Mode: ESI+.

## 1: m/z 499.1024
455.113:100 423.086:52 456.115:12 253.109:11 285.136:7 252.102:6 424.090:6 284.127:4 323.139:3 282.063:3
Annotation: Neutral losses: CO2 to 455.113. Tentative formulas, best first: C20H23N2O11S+ 0.10. It comes off at 187 s.

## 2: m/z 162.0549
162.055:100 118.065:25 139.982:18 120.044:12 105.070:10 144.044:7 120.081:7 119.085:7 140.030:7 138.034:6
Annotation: Ion formula C9H8NO2+; adduct and structure open. It comes off at 187 s.

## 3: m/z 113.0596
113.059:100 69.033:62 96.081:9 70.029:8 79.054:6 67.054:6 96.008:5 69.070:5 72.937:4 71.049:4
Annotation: [M+H-H2O]+ of C6H10O3; best candidate, uncertain: (Hydroxyethyl)methacrylate, C=C(C)C(=O)OCCO. It comes off at 188 s.
Candidates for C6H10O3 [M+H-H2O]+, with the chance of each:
  (Hydroxyethyl)methacrylate, C=C(C)C(=O)OCCO, p=66%
  not listed, p=34%
Peak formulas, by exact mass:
  67.054 = C5H7+ (loss of CH2O2)
  69.033 = C4H5O+ (loss of C2H4O)
  69.070 = C5H9+ (loss of CO2)
  71.049 = C4H7O+ (loss of C2H2O)
  113.059 = C6H9O2+ precursor

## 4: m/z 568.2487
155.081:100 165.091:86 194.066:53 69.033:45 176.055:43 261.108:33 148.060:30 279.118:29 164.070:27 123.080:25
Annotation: Tentative composition C26H38N3O11+. It comes off at 188 s.
Peak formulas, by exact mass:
  69.033 = C4H5O+
  123.080 = C8H11O+
  148.060 = C5H10NO4+
  155.081 = C7H11N2O2+
  164.070 = C9H10NO2+
  165.091 = C10H13O2+
  176.055 = C6H10NO5+
  194.066 = C6H12NO6+
  261.108 = C10H17N2O6+
  279.118 = C10H19N2O7+

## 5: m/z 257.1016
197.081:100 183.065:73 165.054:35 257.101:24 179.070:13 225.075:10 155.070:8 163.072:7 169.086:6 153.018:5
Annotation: Ion C12H17O6+, likely [M+H]+ of C12H16O6; structure open. It comes off at 189 s.
Peak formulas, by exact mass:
  153.018 = C7H5O4+ (loss of C5H12O2)
  155.070 = C8H11O3+ (loss of C4H6O3)
  165.054 = C9H9O3+ (loss of C3H8O3)
  169.086 = C9H13O3+ (loss of C3H4O3)
  179.070 = C10H11O3+ (loss of C2H6O3)
  183.065 = C9H11O4+ (loss of C3H6O2)
  197.081 = C10H13O4+ (loss of C2H4O2)
  225.075 = C11H13O5+ (loss of CH4O)
  257.101 = C12H17O6+ precursor

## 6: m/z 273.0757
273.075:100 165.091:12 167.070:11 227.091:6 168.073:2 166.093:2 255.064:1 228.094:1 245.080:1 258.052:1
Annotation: Tentative composition C15H13O5+. It comes off at 189 s.

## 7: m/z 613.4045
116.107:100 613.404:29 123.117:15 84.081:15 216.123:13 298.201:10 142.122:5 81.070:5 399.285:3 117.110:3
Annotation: Ion C32H57N2O9+, likely [M+H]+ of C32H56N2O9; structure open. It comes off at 192 s.
Peak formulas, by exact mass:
  81.070 = C6H9+
  84.081 = C5H10N+
  116.107 = C6H14NO+
  123.117 = C9H15+
  142.122 = C8H16NO+
  216.123 = C10H18NO4+
  298.201 = C16H28NO4+
  613.404 = C32H57N2O9+ precursor

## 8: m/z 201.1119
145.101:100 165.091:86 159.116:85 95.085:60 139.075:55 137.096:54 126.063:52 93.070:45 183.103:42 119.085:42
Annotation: Neutral losses: 2 H2O to 165.091, CH2O2 + H2O to 137.096. Low-mass fragments fit 137.096 C9H13O+, 95.085 C7H11+, 93.070 C7H9+. It comes off at 192 s.

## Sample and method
Species: Alternaria
Instrument: Q Exactive
Extract: ethyl acetate
Time: 3 weeks
Material: fungal culture extract
Method: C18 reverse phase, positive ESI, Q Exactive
Title: Chemical and Genetic Fungal Diversity
Keywords: LCMS, ALTERNARIA
MassIVE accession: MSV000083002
